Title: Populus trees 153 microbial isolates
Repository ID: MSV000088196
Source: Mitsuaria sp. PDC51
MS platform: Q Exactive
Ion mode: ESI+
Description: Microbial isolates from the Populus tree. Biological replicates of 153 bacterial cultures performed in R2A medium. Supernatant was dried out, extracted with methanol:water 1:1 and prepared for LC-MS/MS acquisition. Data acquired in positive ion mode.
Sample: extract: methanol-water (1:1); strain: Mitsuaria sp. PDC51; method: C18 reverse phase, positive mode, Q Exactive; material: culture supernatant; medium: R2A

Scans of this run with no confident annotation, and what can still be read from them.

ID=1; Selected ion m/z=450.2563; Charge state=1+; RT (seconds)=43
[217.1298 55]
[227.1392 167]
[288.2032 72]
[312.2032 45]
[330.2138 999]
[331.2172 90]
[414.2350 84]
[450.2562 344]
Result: Not annotated.

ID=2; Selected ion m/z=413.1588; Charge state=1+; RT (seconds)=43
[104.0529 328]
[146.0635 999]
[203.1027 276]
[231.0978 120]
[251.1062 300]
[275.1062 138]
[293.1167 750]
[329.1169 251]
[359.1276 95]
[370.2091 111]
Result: Neutral losses: C6H10O5 to 251.1062. Formula candidates: C15H29N2O9S+ 0.13.

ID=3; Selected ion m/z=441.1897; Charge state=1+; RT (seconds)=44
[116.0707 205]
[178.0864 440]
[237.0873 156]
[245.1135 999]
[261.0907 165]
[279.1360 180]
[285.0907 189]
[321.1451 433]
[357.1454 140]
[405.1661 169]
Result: Neutral losses: C6H10O5 to 279.1360. Fragments with one fitting formula: 116.0707 C5H10NO2+.

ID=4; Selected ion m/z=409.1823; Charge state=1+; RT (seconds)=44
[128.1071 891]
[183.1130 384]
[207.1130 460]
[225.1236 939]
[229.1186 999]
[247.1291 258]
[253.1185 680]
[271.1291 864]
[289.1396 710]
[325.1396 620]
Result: Ion C16H29N2O10+, likely [M+H]+ of C16H28N2O10; structure open. Estimated probability 0.75.
Annotated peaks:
- 128.1071 = C7H14NO+
- 183.1130 = C9H15N2O2+
- 207.1130 = C11H15N2O2+
- 225.1236 = C11H17N2O3+ loss of C5H12O7
- 229.1186 = C10H17N2O4+ loss of C6H12O6
- 247.1291 = C10H19N2O5+ loss of C6H10O5
- 271.1291 = C12H19N2O5+ loss of C4H10O5
- 289.1396 = C12H21N2O6+ loss of C4H8O4
- 325.1396 = C15H21N2O6+ loss of CH8O4

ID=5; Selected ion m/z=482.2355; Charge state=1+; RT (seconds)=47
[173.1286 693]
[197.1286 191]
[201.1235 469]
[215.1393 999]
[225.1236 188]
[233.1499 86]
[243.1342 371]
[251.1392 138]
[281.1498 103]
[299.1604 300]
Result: Best ion formula, uncertain: C19H36N3O11+. Estimated probability 0.68.
Annotated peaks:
- 173.1286 = C8H17N2O2+
- 197.1286 = C10H17N2O2+
- 201.1235 = C9H17N2O3+
- 215.1393 = C10H19N2O3+
- 225.1236 = C11H17N2O3+
- 233.1499 = C10H21N2O4+
- 243.1342 = C11H19N2O4+
- 251.1392 = C13H19N2O3+
- 299.1604 = C14H23N2O5+ loss of C5H13NO6

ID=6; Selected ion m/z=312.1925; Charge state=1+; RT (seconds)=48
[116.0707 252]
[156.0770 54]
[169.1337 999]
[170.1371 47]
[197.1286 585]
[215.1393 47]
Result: [M+H]+ of C15H25N3O4; a weak lead is Pro-Val-Pro, CC(C)C(NC(=O)C1CCCN1)C(=O)N1CCCC1C(=O)O or something close to it. Likely class: Carboxylic acids and derivatives. Estimated probability 0.52.
Annotated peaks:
- 116.0707 = C5H10NO2+ loss of C10H16N2O2
- 156.0770 = C6H10N3O2+ loss of C9H16O2
- 169.1337 = C9H17N2O+ loss of C6H9NO3
- 197.1286 = C10H17N2O2+ loss of C5H9NO2
- 215.1393 = C10H19N2O3+ loss of C5H7NO
Candidates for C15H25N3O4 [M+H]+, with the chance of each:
- Pro-Val-Pro, CC(C)C(NC(=O)C1CCCN1)C(=O)N1CCCC1C(=O)O 42%
- Val-pro-pro, CC(C)C(N)C(=O)N1CCCC1C(=O)N1CCCC1C(=O)O 11%
- none of these 47%

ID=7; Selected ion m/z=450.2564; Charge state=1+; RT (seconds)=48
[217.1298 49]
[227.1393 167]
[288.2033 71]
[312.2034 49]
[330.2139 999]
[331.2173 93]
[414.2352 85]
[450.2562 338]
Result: Not annotated.

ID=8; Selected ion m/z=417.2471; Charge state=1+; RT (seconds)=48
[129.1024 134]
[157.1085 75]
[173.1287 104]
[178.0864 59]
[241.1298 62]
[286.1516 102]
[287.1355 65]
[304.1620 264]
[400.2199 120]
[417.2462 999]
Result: Ion C17H33N6O6+, likely [M+H]+ of C17H32N6O6; structure open. Estimated probability 0.84.
Annotated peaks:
- 157.1085 = C6H13N4O+
- 173.1287 = C8H17N2O2+
- 178.0864 = C10H12NO2+
- 241.1298 = C10H17N4O3+ loss of C7H16N2O3
- 286.1516 = C11H20N5O4+ loss of C6H13NO2
- 287.1355 = C11H19N4O5+ loss of C6H14N2O
- 304.1620 = C11H22N5O5+ loss of C6H11NO
- 400.2199 = C17H30N5O6+ loss of NH3
- 417.2462 = precursor

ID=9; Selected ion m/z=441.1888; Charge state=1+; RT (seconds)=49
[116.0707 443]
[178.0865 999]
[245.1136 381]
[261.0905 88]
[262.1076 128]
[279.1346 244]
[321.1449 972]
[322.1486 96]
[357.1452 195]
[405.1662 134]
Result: Best ion formula, uncertain: C20H29N2O9+. A better scan would help confirm this. Estimated probability 0.68.
Annotated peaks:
- 116.0707 = C5H10NO2+
- 178.0865 = C10H12NO2+
- 245.1136 = C10H17N2O5+ loss of C10H12O4
- 261.0905 = C18H13O2+ loss of C2H16N2O7
- 262.1076 = C14H16NO4+ loss of C6H13NO5
- 279.1346 = C14H19N2O4+ loss of C6H10O5
- 321.1449 = C16H21N2O5+ loss of C4H8O4
- 357.1452 = C19H21N2O5+ loss of CH8O4
- 405.1662 = C20H25N2O7+ loss of 2 H2O

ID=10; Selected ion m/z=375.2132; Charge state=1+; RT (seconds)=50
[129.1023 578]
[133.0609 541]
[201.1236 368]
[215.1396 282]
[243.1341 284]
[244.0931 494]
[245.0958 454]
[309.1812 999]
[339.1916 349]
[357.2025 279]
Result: Ion C17H31N2O7+, likely [M+H]+ of C17H30N2O7; structure open. Estimated probability 0.86.
Annotated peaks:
- 133.0609 = C4H9N2O3+
- 201.1236 = C9H17N2O3+ loss of C8H14O4
- 215.1396 = C10H19N2O3+ loss of C7H12O4
- 243.1341 = C11H19N2O4+ loss of C6H12O3
- 309.1812 = C16H25N2O4+ loss of CH6O3
- 339.1916 = C17H27N2O5+ loss of 2 H2O
- 357.2025 = C17H29N2O6+ loss of H2O

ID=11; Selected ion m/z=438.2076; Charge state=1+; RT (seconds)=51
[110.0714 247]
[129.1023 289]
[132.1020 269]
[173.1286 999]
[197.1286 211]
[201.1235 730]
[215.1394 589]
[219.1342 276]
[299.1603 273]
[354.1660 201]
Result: Ion C17H32N3O10+, likely [M+H]+ of C17H31N3O10; structure open. Estimated probability 0.89.
Annotated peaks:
- 110.0714 = C5H8N3+
- 132.1020 = C6H14NO2+
- 173.1286 = C8H17N2O2+
- 197.1286 = C10H17N2O2+
- 201.1235 = C9H17N2O3+
- 215.1394 = C10H19N2O3+
- 219.1342 = C9H19N2O4+
- 299.1603 = C14H23N2O5+ loss of C3H9NO5
- 354.1660 = C16H24N3O6+ loss of CH8O4

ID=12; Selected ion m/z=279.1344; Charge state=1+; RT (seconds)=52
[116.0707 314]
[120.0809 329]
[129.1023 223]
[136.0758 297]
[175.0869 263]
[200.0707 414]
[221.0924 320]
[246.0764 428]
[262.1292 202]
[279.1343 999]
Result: Ion C14H19N2O4+, likely [M+H]+ of C14H18N2O4; structure open. Likely class: Carboxylic acids and derivatives. Estimated probability 0.98.
Annotated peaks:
- 116.0707 = C5H10NO2+ loss of C9H9NO2
- 175.0869 = C10H11N2O+ loss of C4H8O3
- 200.0707 = C12H10NO2+ loss of C2H9NO2
- 221.0924 = C11H13N2O3+ loss of C3H6O
- 279.1343 = precursor

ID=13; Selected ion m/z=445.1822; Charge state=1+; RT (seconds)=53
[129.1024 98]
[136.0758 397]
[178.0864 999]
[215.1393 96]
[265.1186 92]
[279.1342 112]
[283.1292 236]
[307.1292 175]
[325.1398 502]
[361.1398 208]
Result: Ion C19H29N2O10+, likely [M+H]+ of C19H28N2O10; structure open. Estimated probability 0.87.
Annotated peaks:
- 178.0864 = C10H12NO2+
- 215.1393 = C10H19N2O3+
- 265.1186 = C13H17N2O4+ loss of C6H12O6
- 279.1342 = C14H19N2O4+ loss of C5H10O6
- 283.1292 = C13H19N2O5+ loss of C6H10O5
- 307.1292 = C15H19N2O5+ loss of C4H10O5
- 325.1398 = C15H21N2O6+ loss of C4H8O4
- 361.1398 = C18H21N2O6+ loss of CH8O4

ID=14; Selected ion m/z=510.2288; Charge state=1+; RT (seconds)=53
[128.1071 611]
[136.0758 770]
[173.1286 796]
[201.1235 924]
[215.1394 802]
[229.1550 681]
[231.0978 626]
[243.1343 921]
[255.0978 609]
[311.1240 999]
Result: Best ion formula, uncertain: C20H36N3O12+. Estimated probability 0.64.
Annotated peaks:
- 128.1071 = C7H14NO+
- 173.1286 = C8H17N2O2+
- 201.1235 = C9H17N2O3+
- 215.1394 = C10H19N2O3+
- 229.1550 = C11H21N2O3+
- 231.0978 = C9H15N2O5+
- 243.1343 = C11H19N2O4+
- 255.0978 = C11H15N2O5+

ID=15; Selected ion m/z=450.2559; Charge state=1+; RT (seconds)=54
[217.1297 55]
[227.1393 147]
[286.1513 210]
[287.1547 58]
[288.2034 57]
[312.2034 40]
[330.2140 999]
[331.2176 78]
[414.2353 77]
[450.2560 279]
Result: No confident match or formula.

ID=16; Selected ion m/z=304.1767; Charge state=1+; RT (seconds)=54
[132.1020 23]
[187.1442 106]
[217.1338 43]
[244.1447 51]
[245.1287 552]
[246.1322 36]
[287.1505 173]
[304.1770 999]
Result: [M+H]+ of C15H21N5O2; a weak lead is N=C(N)NCCCC1NC(=O)C(Cc2ccccc2)NC1=O or something close to it. Likely class: Carboxylic acids and derivatives. Estimated probability 0.63.
Annotated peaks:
- 132.1020 = C6H14NO2+ loss of C9H8N4
- 187.1442 = C9H19N2O2+ loss of C6H3N3
- 217.1338 = C13H17N2O+ loss of C2H5N3O
- 244.1447 = C14H18N3O+ loss of CH4N2O
- 245.1287 = C14H17N2O2+ loss of CH5N3
- 287.1505 = C15H19N4O2+ loss of NH3
- 304.1770 = precursor
Candidates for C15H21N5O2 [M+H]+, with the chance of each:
- N=C(N)NCCCC1NC(=O)C(Cc2ccccc2)NC1=O 63%
- none of these 37%

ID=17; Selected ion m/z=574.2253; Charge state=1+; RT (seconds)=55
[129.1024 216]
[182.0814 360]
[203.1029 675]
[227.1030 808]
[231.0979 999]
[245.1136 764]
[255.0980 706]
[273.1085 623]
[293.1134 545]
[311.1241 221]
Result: Formula candidates: C25H40N3O8S2+ 0.25.

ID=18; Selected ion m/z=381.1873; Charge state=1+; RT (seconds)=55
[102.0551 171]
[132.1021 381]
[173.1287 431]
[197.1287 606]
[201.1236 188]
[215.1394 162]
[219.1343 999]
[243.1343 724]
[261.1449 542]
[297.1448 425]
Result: Ion C15H29N2O9+, likely [M+H]+ of C15H28N2O9; structure open. Likely class: Carboxylic acids and derivatives. Estimated probability 0.90.
Annotated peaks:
- 102.0551 = C4H8NO2+
- 132.1021 = C6H14NO2+
- 173.1287 = C8H17N2O2+
- 197.1287 = C10H17N2O2+ loss of C5H12O7
- 201.1236 = C9H17N2O3+ loss of C6H12O6
- 215.1394 = C10H19N2O3+ loss of C5H10O6
- 219.1343 = C9H19N2O4+ loss of C6H10O5
- 243.1343 = C11H19N2O4+ loss of C4H10O5
- 261.1449 = C11H21N2O5+ loss of C4H8O4
- 297.1448 = C14H21N2O5+ loss of CH8O4

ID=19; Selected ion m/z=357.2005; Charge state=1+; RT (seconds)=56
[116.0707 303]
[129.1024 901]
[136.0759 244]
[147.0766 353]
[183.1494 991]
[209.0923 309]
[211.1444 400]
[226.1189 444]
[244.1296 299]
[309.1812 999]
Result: Fragments with one fitting formula: 147.0766 C5H11N2O3+, 116.0707 C5H10NO2+.

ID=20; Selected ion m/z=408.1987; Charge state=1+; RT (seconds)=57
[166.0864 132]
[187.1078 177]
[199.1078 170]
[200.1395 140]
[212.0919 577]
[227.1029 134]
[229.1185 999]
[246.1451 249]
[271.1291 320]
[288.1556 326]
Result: Ion C16H30N3O9+, likely [M+H]+ of C16H29N3O9; structure open. Estimated probability 0.76.
Annotated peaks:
- 166.0864 = C9H12NO2+
- 187.1078 = C8H15N2O3+
- 199.1078 = C9H15N2O3+
- 200.1395 = C9H18N3O2+
- 212.0919 = C10H14NO4+ loss of C6H16N2O5
- 227.1029 = C10H15N2O4+ loss of C6H15NO5
- 229.1185 = C10H17N2O4+ loss of C6H13NO5
- 246.1451 = C10H20N3O4+ loss of C6H10O5
- 271.1291 = C12H19N2O5+ loss of C4H11NO4
- 288.1556 = C12H22N3O5+ loss of C4H8O4

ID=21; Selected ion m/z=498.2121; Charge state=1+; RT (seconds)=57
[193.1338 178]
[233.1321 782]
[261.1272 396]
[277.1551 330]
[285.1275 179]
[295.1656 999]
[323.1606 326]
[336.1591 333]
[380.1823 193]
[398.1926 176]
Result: Best ion formula, uncertain: C19H36N3O10S+. Estimated probability 0.75.
Annotated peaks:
- 193.1338 = C11H17N2O+
- 285.1275 = C13H21N2O3S+
- 295.1656 = C15H23N2O4+
- 323.1606 = C16H23N2O5+ loss of C3H13NO5S
- 336.1591 = C13H26N3O5S+ loss of C6H10O5
- 380.1823 = C18H26N3O6+ loss of CH10O4S
- 398.1926 = C18H28N3O7+ loss of CH8O3S

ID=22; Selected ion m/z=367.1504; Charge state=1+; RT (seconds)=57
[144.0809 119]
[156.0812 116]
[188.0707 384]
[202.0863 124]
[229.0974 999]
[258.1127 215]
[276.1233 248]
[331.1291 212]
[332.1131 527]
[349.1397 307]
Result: [M+H]+ of C17H22N2O7; probably 1-beta-D-Glucopyranosyl-L-tryptophan, NC(Cc1cn(C2OC(CO)C(O)C(O)C2O)c2ccccc12)C(=O)O or a near isomer. Estimated probability 0.84.
Annotated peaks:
- 144.0809 = C10H10N+
- 156.0812 = C11H10N+
- 188.0707 = C11H10NO2+ loss of C6H13NO5
- 202.0863 = C12H12NO2+ loss of C5H11NO5
- 229.0974 = C13H13N2O2+ loss of C4H10O5
- 258.1127 = C15H16NO3+ loss of C2H7NO4
- 276.1233 = C15H18NO4+ loss of C2H5NO3
- 331.1291 = C17H19N2O5+ loss of 2 H2O
- 332.1131 = C17H18NO6+ loss of H2O + NH3
- 349.1397 = C17H21N2O6+ loss of H2O
Candidates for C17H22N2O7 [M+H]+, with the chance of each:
- Tryptophan 2-C-mannoside, NC(Cc1c(C2OC(CO)C(O)C(O)C2O)[nH]c2ccccc12)C(=O)O 30%
- 1-beta-D-Glucopyranosyl-L-tryptophan, NC(Cc1cn(C2OC(CO)C(O)C(O)C2O)c2ccccc12)C(=O)O 22%
- O=C(O)C1Cc2c([nH]c3ccccc23)C(C(O)C(O)C(O)C(O)CO)N1 3%
- none of these 45%

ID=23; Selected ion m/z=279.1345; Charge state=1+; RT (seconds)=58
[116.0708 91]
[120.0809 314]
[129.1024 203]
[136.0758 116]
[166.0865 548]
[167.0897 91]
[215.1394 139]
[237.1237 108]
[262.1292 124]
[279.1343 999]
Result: Ion C14H19N2O4+, likely [M+H]+ of C14H18N2O4; structure open. Likely class: Carboxylic acids and derivatives. A better scan would help confirm this. Estimated probability 0.89.
Annotated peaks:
- 116.0708 = C5H10NO2+ loss of C9H9NO2
- 166.0865 = C9H12NO2+ loss of C5H7NO2
- 237.1237 = C12H17N2O3+ loss of C2H2O
- 279.1343 = precursor

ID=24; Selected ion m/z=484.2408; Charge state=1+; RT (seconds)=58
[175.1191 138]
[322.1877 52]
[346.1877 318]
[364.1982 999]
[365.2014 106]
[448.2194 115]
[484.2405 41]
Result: Best ion formula, uncertain: C21H34N5O8+. A better scan would help confirm this. Estimated probability 0.69.
Annotated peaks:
- 175.1191 = C6H15N4O2+
- 322.1877 = C15H24N5O3+ loss of C6H10O5
- 448.2194 = C21H30N5O6+ loss of 2 H2O
- 484.2405 = precursor

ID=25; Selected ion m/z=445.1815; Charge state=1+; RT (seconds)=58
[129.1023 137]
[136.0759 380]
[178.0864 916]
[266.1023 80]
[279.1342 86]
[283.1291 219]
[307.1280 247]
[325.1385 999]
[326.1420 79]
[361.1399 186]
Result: Ion C19H29N2O10+, likely [M+H]+ of C19H28N2O10; structure open. Estimated probability 0.87.
Annotated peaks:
- 178.0864 = C10H12NO2+
- 266.1023 = C13H16NO5+ loss of C6H13NO5
- 279.1342 = C14H19N2O4+ loss of C5H10O6
- 283.1291 = C13H19N2O5+ loss of C6H10O5
- 307.1280 = C15H19N2O5+ loss of C4H10O5
- 325.1385 = C15H21N2O6+ loss of C4H8O4
- 361.1399 = C18H21N2O6+ loss of CH8O4

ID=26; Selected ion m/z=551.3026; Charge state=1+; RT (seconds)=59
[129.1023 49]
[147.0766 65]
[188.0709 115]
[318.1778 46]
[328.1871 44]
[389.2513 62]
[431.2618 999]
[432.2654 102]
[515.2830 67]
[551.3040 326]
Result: Fragments with one fitting formula: 147.0766 C5H11N2O3+. Formula candidates: C22H43N6O10+ 0.14.

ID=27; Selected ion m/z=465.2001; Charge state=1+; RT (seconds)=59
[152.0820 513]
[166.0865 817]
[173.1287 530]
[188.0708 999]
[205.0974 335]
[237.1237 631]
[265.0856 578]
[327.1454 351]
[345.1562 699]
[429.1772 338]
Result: Fragments with one fitting formula: 173.1287 C8H17N2O2+, 152.0820 C7H10N3O+.

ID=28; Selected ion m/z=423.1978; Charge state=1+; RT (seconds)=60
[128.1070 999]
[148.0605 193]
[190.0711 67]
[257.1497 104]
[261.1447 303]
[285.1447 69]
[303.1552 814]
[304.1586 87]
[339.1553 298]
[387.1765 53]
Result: [M+H]+ of C17H30N2O10; a weak lead is N-Fructosyl isoleucylglutamate, CCC(C)C(NCC1(O)OCC(O)C(O)C1O)C(=O)NC(CCC(=O)O)C(=O)O or something close to it. Estimated probability 0.52.
Annotated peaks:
- 128.1070 = C7H14NO+
- 148.0605 = C5H10NO4+
- 190.0711 = C7H12NO5+
- 257.1497 = C12H21N2O4+ loss of C5H10O6
- 261.1447 = C11H21N2O5+ loss of C6H10O5
- 285.1447 = C13H21N2O5+ loss of C4H10O5
- 303.1552 = C13H23N2O6+ loss of C4H8O4
- 339.1553 = C16H23N2O6+ loss of CH8O4
- 387.1765 = C17H27N2O8+ loss of 2 H2O

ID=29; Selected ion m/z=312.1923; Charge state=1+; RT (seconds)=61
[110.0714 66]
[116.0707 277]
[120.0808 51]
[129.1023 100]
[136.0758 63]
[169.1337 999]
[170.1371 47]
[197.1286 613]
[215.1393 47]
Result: [M+H]+ of C15H25N3O4; a weak lead is Pro-Val-Pro, CC(C)C(NC(=O)C1CCCN1)C(=O)N1CCCC1C(=O)O or something close to it. Estimated probability 0.51.
Annotated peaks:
- 110.0714 = C5H8N3+
- 116.0707 = C5H10NO2+ loss of C10H16N2O2
- 169.1337 = C9H17N2O+ loss of C6H9NO3
- 197.1286 = C10H17N2O2+ loss of C5H9NO2
- 215.1393 = C10H19N2O3+ loss of C5H7NO
Candidates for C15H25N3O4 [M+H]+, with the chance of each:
- Pro-Val-Pro, CC(C)C(NC(=O)C1CCCN1)C(=O)N1CCCC1C(=O)O 41%
- Val-pro-pro, CC(C)C(N)C(=O)N1CCCC1C(=O)N1CCCC1C(=O)O 11%
- none of these 48%

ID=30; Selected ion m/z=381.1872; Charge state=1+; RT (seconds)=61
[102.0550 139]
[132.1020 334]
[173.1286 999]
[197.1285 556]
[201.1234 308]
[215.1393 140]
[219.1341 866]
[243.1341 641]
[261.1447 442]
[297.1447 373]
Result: Ion C15H29N2O9+, likely [M+H]+ of C15H28N2O9; structure open. Likely class: Carboxylic acids and derivatives. Estimated probability 0.90.
Annotated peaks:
- 102.0550 = C4H8NO2+
- 132.1020 = C6H14NO2+
- 173.1286 = C8H17N2O2+
- 197.1285 = C10H17N2O2+ loss of C5H12O7
- 201.1234 = C9H17N2O3+ loss of C6H12O6
- 215.1393 = C10H19N2O3+ loss of C5H10O6
- 219.1341 = C9H19N2O4+ loss of C6H10O5
- 243.1341 = C11H19N2O4+ loss of C4H10O5
- 261.1447 = C11H21N2O5+ loss of C4H8O4
- 297.1447 = C14H21N2O5+ loss of CH8O4

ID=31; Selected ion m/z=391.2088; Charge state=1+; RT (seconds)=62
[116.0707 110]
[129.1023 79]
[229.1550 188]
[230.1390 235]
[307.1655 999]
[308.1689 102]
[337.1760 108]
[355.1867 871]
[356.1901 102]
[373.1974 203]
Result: Best ion formula, uncertain: C17H31N2O8+. Estimated probability 0.76.
Annotated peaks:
- 116.0707 = C5H10NO2+
- 229.1550 = C11H21N2O3+ loss of C6H10O5
- 230.1390 = C11H20NO4+ loss of C6H11NO4
- 307.1655 = C16H23N2O4+ loss of CH8O4
- 337.1760 = C17H25N2O5+ loss of 3 H2O
- 355.1867 = C17H27N2O6+ loss of 2 H2O
- 373.1974 = C17H29N2O7+ loss of H2O

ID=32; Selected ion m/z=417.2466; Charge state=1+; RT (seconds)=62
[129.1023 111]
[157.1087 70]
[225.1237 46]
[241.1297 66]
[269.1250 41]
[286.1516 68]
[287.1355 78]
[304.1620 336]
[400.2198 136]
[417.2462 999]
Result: Ion C17H33N6O6+, likely [M+H]+ of C17H32N6O6; structure open. Estimated probability 0.84.
Annotated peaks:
- 157.1087 = C6H13N4O+
- 225.1237 = C11H17N2O3+ loss of C6H16N4O3
- 241.1297 = C10H17N4O3+ loss of C7H16N2O3
- 269.1250 = C11H17N4O4+ loss of C6H16N2O2
- 286.1516 = C11H20N5O4+ loss of C6H13NO2
- 287.1355 = C11H19N4O5+ loss of C6H14N2O
- 304.1620 = C11H22N5O5+ loss of C6H11NO
- 400.2198 = C17H30N5O6+ loss of NH3
- 417.2462 = precursor

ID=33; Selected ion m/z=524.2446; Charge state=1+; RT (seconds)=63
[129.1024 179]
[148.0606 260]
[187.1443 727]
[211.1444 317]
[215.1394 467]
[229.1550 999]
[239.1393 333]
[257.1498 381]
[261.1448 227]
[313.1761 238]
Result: Ion C21H38N3O12+, likely [M+H]+ of C21H37N3O12; structure open. A better scan would help confirm this. Estimated probability 0.80.
Annotated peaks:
- 148.0606 = C5H10NO4+
- 187.1443 = C9H19N2O2+
- 211.1444 = C11H19N2O2+
- 215.1394 = C10H19N2O3+
- 229.1550 = C11H21N2O3+
- 239.1393 = C12H19N2O3+
- 257.1498 = C12H21N2O4+
- 261.1448 = C11H21N2O5+
- 313.1761 = C15H25N2O5+

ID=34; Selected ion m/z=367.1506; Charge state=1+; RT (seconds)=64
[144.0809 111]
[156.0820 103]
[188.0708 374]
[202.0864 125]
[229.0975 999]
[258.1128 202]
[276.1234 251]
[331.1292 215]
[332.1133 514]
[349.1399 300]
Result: [M+H]+ of C17H22N2O7; probably 1-beta-D-Glucopyranosyl-L-tryptophan, NC(Cc1cn(C2OC(CO)C(O)C(O)C2O)c2ccccc12)C(=O)O or a near isomer. Estimated probability 0.83.
Annotated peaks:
- 144.0809 = C10H10N+
- 188.0708 = C11H10NO2+ loss of C6H13NO5
- 202.0864 = C12H12NO2+ loss of C5H11NO5
- 229.0975 = C13H13N2O2+ loss of C4H10O5
- 258.1128 = C15H16NO3+ loss of C2H7NO4
- 276.1234 = C15H18NO4+ loss of C2H5NO3
- 331.1292 = C17H19N2O5+ loss of 2 H2O
- 332.1133 = C17H18NO6+ loss of H2O + NH3
- 349.1399 = C17H21N2O6+ loss of H2O
Candidates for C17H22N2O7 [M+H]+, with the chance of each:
- Tryptophan 2-C-mannoside, NC(Cc1c(C2OC(CO)C(O)C(O)C2O)[nH]c2ccccc12)C(=O)O 30%
- 1-beta-D-Glucopyranosyl-L-tryptophan, NC(Cc1cn(C2OC(CO)C(O)C(O)C2O)c2ccccc12)C(=O)O 22%
- O=C(O)C1Cc2c([nH]c3ccccc23)C(C(O)C(O)C(O)C(O)CO)N1 3%
- none of these 45%
